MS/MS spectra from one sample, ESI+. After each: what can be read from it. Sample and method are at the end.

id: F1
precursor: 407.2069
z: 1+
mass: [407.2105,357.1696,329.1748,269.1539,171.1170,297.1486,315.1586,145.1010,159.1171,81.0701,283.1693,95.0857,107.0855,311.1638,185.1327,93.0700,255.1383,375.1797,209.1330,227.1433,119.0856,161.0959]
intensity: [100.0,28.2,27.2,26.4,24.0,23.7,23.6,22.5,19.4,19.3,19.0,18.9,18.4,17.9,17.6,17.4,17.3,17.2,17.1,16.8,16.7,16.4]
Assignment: Reads as calcium adduct ion (CaC16H36N4O3Cl+). Confidence 0.52. tR 535 s.

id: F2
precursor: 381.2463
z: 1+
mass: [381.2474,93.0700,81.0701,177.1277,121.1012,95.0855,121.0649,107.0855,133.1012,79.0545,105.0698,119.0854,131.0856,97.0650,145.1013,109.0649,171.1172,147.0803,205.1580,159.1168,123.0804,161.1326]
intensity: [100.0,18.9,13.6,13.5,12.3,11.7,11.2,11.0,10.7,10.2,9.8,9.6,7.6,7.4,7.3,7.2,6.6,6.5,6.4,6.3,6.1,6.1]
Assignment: Formula candidates: C22H37O3S+ (score 0.57, explains 100%). Assuming C22H37O3S+: peaks explained: 205.1580 C14H21O+, 177.1277 C12H17O+, 171.1172 C13H15+, 161.1326 C12H17+, 159.1168 C12H15+, 147.0803 C10H11O+, 145.1013 C11H13+, 133.1012 C10H13+, 131.0856 C10H11+, 123.0804 C8H11O+, 121.1012 C9H13+, 121.0649 C8H9O+, 119.0854 C9H11+, 109.0649 C7H9O+, 107.0855 C8H11+, 105.0698 C8H9+, 97.0650 C6H9O+, 95.0855 C7H11+, 93.0700 C7H9+, 81.0701 C6H9+, 79.0545 C6H7+. tR 516 s.

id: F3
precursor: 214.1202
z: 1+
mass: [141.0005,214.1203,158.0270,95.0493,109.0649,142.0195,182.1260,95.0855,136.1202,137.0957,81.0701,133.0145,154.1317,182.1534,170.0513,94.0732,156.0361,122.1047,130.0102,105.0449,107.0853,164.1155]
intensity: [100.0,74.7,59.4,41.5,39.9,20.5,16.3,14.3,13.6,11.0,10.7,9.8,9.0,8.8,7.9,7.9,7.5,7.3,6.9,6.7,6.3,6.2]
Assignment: Low-mass fragments fit 109.0649 C7H9O+, 107.0853 C8H11+, 95.0855 C7H11+, 95.0493 C6H7O+, 81.0701 C6H9+. tR 538 s.

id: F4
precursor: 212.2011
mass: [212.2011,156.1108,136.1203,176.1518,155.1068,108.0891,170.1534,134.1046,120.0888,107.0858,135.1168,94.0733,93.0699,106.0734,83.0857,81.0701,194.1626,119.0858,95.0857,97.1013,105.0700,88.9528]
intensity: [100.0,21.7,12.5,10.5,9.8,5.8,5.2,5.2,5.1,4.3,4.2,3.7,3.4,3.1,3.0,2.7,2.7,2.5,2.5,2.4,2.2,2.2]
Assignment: Best ion formula, uncertain: C13H26NO+. The call may need more than this one scan. tR 558 s.

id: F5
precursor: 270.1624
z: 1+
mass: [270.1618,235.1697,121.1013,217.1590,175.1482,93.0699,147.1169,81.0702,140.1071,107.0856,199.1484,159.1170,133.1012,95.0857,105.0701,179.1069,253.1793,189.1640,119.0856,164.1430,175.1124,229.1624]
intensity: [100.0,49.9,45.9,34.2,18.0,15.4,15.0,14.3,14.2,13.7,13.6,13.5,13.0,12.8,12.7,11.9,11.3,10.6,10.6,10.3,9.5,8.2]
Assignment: Low-mass fragments fit 164.1430 C11H18N+, 147.1169 C11H15+, 140.1071 C8H14NO+, 133.1012 C10H13+, 121.1013 C9H13+, 119.0856 C9H11+, 107.0856 C8H11+, 105.0701 C8H9+, 95.0857 C7H11+, 93.0699 C7H9+, 81.0702 C6H9+. tR 526 s.

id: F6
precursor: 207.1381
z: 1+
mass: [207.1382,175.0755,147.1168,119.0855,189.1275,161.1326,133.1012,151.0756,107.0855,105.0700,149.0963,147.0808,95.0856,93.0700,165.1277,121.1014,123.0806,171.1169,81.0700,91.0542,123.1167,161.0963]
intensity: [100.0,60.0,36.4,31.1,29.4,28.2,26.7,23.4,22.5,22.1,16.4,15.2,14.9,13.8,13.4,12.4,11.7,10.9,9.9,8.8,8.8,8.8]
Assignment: The ion is C13H19O2+. Confidence 1.00. tR 543 s.
Peaks:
  81.0700 = C6H9+
  91.0542 = C7H7+
  93.0700 = C7H9+
  95.0856 = C7H11+
  105.0700 = C8H9+
  107.0855 = C8H11+
  119.0855 = C9H11+
  121.1014 = C9H13+
  123.0806 = C8H11O+
  123.1167 = C9H15+
  133.1012 = C10H13+
  147.0808 = C10H11O+
  147.1168 = C11H15+
  149.0963 = C10H13O+
  151.0756 = C9H11O2+
  161.0963 = C11H13O+
  161.1326 = C12H17+
  165.1277 = C11H17O+
  171.1169 = C13H15+
  189.1275 = C13H17O+
  207.1382 = precursor

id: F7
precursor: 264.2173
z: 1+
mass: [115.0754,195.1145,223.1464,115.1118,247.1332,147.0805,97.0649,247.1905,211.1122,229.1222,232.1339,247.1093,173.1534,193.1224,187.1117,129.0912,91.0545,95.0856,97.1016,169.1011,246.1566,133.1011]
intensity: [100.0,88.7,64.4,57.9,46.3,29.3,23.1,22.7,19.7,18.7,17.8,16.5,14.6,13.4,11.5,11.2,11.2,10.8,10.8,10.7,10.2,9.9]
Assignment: Best ion formula, uncertain: C13H30NO4+. tR 516 s.

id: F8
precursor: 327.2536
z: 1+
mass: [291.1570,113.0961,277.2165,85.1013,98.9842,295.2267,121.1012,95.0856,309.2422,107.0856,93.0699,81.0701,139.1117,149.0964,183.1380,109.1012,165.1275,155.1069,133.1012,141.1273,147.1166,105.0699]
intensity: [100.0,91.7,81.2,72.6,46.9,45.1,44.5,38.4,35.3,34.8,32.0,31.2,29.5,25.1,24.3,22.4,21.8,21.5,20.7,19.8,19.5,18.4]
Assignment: C19H35O4+; most likely C19H34O4 as [M+H]+. No structure assigned. Confidence 0.93. tR 579 s.
Peaks:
  81.0701 = C6H9+
  85.1013 = C6H13+
  93.0699 = C7H9+
  95.0856 = C7H11+
  105.0699 = C8H9+
  107.0856 = C8H11+
  109.1012 = C8H13+
  113.0961 = C7H13O+
  121.1012 = C9H13+
  133.1012 = C10H13+
  139.1117 = C9H15O+
  141.1273 = C9H17O+
  147.1166 = C11H15+
  149.0964 = C10H13O+
  155.1069 = C9H15O2+
  165.1275 = C11H17O+
  183.1380 = C11H19O2+
  277.2165 = C18H29O2+
  295.2267 = C18H31O3+
  309.2422 = C19H33O3+

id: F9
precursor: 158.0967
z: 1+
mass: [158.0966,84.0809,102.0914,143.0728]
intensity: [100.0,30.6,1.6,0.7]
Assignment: The ion is C11H12N+. tR 563 s.

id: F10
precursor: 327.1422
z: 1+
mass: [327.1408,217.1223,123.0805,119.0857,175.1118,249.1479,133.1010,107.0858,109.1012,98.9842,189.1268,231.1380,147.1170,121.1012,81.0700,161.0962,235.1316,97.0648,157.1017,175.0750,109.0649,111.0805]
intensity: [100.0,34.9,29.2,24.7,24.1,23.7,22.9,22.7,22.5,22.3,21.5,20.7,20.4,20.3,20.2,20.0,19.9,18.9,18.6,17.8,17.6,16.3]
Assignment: C14H24NaO7+; most likely C14H24O7 as [M+Na]+. No structure assigned. This ion alone may not settle the call. Confidence 0.90. tR 516 s.
Peaks:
  81.0700 = C6H9+
  97.0648 = C6H9O+
  107.0858 = C8H11+
  109.0649 = C7H9O+
  109.1012 = C8H13+
  111.0805 = C7H11O+
  119.0857 = C9H11+
  121.1012 = C9H13+
  123.0805 = C8H11O+
  133.1010 = C10H13+
  147.1170 = C11H15+
  157.1017 = C12H13+
  161.0962 = C11H13O+
  175.0750 = C11H11O2+
  175.1118 = C12H15O+
  189.1268 = C13H17O+
  327.1408 = precursor

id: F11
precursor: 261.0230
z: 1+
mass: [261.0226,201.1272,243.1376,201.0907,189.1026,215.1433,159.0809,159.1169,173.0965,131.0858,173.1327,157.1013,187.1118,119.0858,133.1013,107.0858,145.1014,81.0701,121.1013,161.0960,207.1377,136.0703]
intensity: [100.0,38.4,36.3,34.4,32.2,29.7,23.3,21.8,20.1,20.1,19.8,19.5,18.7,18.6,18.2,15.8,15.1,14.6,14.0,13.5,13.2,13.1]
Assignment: Best ion formula, uncertain: C8H14NaO4S2+. This ion alone may not settle the call. Much of the strong signal is not assigned to this ion. tR 510 s.

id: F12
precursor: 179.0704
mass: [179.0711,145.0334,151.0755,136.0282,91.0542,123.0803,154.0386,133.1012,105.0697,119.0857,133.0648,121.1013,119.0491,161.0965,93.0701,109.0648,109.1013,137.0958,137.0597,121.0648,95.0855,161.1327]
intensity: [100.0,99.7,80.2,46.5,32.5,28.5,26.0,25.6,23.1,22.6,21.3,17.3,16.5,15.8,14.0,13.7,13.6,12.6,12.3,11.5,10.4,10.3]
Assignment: The ion is C10H11O3+. Confidence 1.00. tR 532 s.
Peaks:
  91.0542 = C7H7+
  93.0701 = C7H9+
  95.0855 = C7H11+
  105.0697 = C8H9+
  109.0648 = C7H9O+
  119.0491 = C8H7O+
  121.0648 = C8H9O+
  123.0803 = C8H11O+
  133.0648 = C9H9O+
  137.0597 = C8H9O2+
  151.0755 = C9H11O2+
  179.0711 = precursor

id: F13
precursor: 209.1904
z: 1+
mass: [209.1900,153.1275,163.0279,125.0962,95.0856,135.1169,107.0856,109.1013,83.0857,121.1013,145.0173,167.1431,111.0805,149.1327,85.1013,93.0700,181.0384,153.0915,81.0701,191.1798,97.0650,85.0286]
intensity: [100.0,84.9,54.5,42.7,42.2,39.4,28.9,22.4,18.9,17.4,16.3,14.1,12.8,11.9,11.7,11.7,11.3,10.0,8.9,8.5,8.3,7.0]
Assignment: The ion is C14H25O+. Confidence 1.00. tR 571 s.
Peaks:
  81.0701 = C6H9+
  83.0857 = C6H11+
  85.1013 = C6H13+
  93.0700 = C7H9+
  95.0856 = C7H11+
  97.0650 = C6H9O+
  107.0856 = C8H11+
  109.1013 = C8H13+
  111.0805 = C7H11O+
  121.1013 = C9H13+
  125.0962 = C8H13O+
  135.1169 = C10H15+
  149.1327 = C11H17+
  153.1275 = C10H17O+
  167.1431 = C11H19O+
  191.1798 = C14H23+
  209.1900 = precursor
Chance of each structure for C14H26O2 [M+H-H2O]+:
  2,4,7,9-Tetramethyl-5-decyne-4,7-diol, CC(C)CC(C)(O)C#CC(C)(O)CC(C)C, p=0.30
  not listed, p=0.70

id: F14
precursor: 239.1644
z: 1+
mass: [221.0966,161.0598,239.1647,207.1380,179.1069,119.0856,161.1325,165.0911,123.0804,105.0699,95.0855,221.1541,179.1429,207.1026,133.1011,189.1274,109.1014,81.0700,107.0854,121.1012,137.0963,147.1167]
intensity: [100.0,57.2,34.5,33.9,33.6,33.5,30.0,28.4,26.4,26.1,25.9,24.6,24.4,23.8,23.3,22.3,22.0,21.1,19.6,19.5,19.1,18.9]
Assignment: C14H23O3+; most likely C14H22O3 as [M+H]+. No structure assigned. Confidence 0.83. tR 543 s.
Peaks:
  81.0700 = C6H9+
  95.0855 = C7H11+
  105.0699 = C8H9+
  107.0854 = C8H11+
  109.1014 = C8H13+
  119.0856 = C9H11+
  121.1012 = C9H13+
  123.0804 = C8H11O+
  133.1011 = C10H13+
  137.0963 = C9H13O+
  147.1167 = C11H15+
  161.1325 = C12H17+
  165.0911 = C10H13O2+
  179.1069 = C11H15O2+
  179.1429 = C12H19O+
  189.1274 = C13H17O+
  207.1380 = C13H19O2+
  221.1541 = C14H21O2+
  239.1647 = precursor

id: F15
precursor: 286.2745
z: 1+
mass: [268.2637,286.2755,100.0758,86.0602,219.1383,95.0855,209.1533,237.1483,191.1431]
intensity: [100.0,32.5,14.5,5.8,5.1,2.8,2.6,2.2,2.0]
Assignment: C17H36NO2+; most likely C17H35NO2 as [M+H]+. No structure assigned. Confidence 0.87. tR 573 s.
Peaks:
  86.0602 = C4H8NO+
  100.0758 = C5H10NO+
  268.2637 = C17H34NO+
  286.2755 = precursor

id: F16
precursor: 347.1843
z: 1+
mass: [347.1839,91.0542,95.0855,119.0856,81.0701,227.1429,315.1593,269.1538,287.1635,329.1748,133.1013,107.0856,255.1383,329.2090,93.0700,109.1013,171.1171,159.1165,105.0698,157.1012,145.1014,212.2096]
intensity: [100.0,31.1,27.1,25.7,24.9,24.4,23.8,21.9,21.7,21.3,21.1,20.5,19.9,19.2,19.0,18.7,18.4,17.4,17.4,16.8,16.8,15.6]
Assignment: Best ion formula, uncertain: C18H28NaO5+. This ion alone may not settle the call. Confidence 0.80. tR 588 s.
Peaks:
  81.0701 = C6H9+
  91.0542 = C7H7+
  93.0700 = C7H9+
  95.0855 = C7H11+
  105.0698 = C8H9+
  107.0856 = C8H11+
  109.1013 = C8H13+
  119.0856 = C9H11+
  133.1013 = C10H13+
  145.1014 = C11H13+
  157.1012 = C12H13+
  159.1165 = C12H15+
  171.1171 = C13H15+
  227.1429 = C16H19O+
  255.1383 = C17H19O2+
  269.1538 = C18H21O2+
  287.1635 = C18H23O3+
  347.1839 = precursor

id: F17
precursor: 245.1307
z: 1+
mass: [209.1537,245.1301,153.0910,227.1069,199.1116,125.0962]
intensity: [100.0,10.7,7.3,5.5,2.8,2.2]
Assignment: Formula candidates: C13H22ClO2+ (score 0.11, explains 59%). Precursor loses HCl to 209.1537. tR 563 s.

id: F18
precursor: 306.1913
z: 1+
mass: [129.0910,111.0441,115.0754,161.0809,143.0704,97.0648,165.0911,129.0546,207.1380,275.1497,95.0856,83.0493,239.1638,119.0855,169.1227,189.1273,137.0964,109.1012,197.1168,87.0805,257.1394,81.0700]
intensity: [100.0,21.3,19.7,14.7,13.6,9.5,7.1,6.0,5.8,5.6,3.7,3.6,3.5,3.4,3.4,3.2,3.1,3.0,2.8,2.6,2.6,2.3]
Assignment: Tentatively 6-O-(6-methoxy-6-oxohexyl) 1-O-methyl hexanedioate, COC(=O)CCCCCOC(=O)CCCCC(=O)OC or a related isomer (C14H24O6, [M+NH4]+). Confidence 0.51. tR 540 s.
Peaks:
  97.0648 = C6H9O+
  111.0441 = C6H7O2+
  115.0754 = C6H11O2+
  129.0546 = C6H9O3+
  129.0910 = C7H13O2+
  143.0704 = C7H11O3+
  161.0809 = C7H13O4+
  165.0911 = C10H13O2+
  207.1380 = C13H19O2+
  275.1497 = C13H23O6+
Chance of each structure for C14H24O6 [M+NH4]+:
  6-O-(6-methoxy-6-oxohexyl) 1-O-methyl hexanedioate, COC(=O)CCCCCOC(=O)CCCCC(=O)OC, p=0.27
  not listed, p=0.73

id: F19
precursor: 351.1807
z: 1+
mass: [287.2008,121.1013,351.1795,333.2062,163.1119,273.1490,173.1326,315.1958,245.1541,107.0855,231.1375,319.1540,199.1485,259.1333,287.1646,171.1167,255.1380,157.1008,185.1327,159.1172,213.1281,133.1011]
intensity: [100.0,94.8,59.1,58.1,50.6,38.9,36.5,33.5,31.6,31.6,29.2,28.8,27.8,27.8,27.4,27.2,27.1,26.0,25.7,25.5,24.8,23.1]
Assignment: C19H27O6+; most likely C19H26O6 as [M+H]+. No structure assigned. Confidence 0.81. tR 509 s.
Peaks:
  107.0855 = C8H11+
  121.1013 = C9H13+
  133.1011 = C10H13+
  157.1008 = C12H13+
  159.1172 = C12H15+
  163.1119 = C11H15O+
  171.1167 = C13H15+
  173.1326 = C13H17+
  185.1327 = C14H17+
  199.1485 = C15H19+
  213.1281 = C15H17O+
  231.1375 = C15H19O2+
  245.1541 = C16H21O2+
  255.1380 = C17H19O2+
  259.1333 = C16H19O3+
  273.1490 = C17H21O3+
  287.1646 = C18H23O3+
  319.1540 = C18H23O5+
  351.1795 = precursor

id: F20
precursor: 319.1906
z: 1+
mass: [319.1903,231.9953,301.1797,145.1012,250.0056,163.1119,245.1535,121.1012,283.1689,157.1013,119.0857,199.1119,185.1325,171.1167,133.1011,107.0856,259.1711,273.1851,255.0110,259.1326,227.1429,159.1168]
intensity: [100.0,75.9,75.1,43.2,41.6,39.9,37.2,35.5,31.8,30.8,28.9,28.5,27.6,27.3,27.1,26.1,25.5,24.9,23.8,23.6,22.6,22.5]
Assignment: The ion is C19H27O4+. Confidence 0.91. tR 507 s.
Peaks:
  107.0856 = C8H11+
  119.0857 = C9H11+
  121.1012 = C9H13+
  133.1011 = C10H13+
  145.1012 = C11H13+
  157.1013 = C12H13+
  159.1168 = C12H15+
  163.1119 = C11H15O+
  171.1167 = C13H15+
  185.1325 = C14H17+
  199.1119 = C14H15O+
  227.1429 = C16H19O+
  245.1535 = C16H21O2+
  259.1326 = C16H19O3+
  273.1851 = C18H25O2+
  283.1689 = C19H23O2+
  301.1797 = C19H25O3+
  319.1903 = precursor

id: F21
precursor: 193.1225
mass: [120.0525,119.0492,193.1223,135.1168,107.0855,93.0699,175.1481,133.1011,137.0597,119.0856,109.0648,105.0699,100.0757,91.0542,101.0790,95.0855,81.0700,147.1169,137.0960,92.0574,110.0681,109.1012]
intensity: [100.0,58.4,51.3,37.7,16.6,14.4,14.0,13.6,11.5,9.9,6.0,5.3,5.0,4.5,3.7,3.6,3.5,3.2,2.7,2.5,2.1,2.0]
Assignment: The ion is C12H17O2+. Confidence 1.00. tR 556 s.
Peaks:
  91.0542 = C7H7+
  93.0699 = C7H9+
  105.0699 = C8H9+
  107.0855 = C8H11+
  109.0648 = C7H9O+
  119.0492 = C8H7O+
  119.0856 = C9H11+
  133.1011 = C10H13+
  135.1168 = C10H15+
  137.0597 = C8H9O2+
  193.1223 = precursor

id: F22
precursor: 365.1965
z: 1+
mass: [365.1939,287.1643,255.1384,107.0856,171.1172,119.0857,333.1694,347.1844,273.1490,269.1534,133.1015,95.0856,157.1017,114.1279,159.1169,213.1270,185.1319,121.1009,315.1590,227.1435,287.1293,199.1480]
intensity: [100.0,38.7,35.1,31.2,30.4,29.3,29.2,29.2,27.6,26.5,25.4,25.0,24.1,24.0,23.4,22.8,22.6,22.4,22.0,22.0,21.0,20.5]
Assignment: C20H29O6+; most likely C20H28O6 as [M+H]+. No structure assigned. Confidence 0.82. tR 554 s.
Peaks:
  95.0856 = C7H11+
  107.0856 = C8H11+
  119.0857 = C9H11+
  121.1009 = C9H13+
  133.1015 = C10H13+
  157.1017 = C12H13+
  159.1169 = C12H15+
  171.1172 = C13H15+
  185.1319 = C14H17+
  199.1480 = C15H19+
  213.1270 = C15H17O+
  227.1435 = C16H19O+
  255.1384 = C17H19O2+
  269.1534 = C18H21O2+
  273.1490 = C17H21O3+
  287.1643 = C18H23O3+
  315.1590 = C19H23O4+
  333.1694 = C19H25O5+
  347.1844 = C20H27O5+
  365.1939 = precursor

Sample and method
Source given for the study: environmental samples
MS platform: Q Exactive
Preparation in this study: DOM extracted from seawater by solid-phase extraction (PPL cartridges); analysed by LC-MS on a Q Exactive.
Run details: material: coral reef seawater dissolved organic matter; method: Q Exactive LC-MS; setting: coral reef; extract: solid-phase extraction (PPL)
Study: DOM - Curacao Coral Reef
Keywords: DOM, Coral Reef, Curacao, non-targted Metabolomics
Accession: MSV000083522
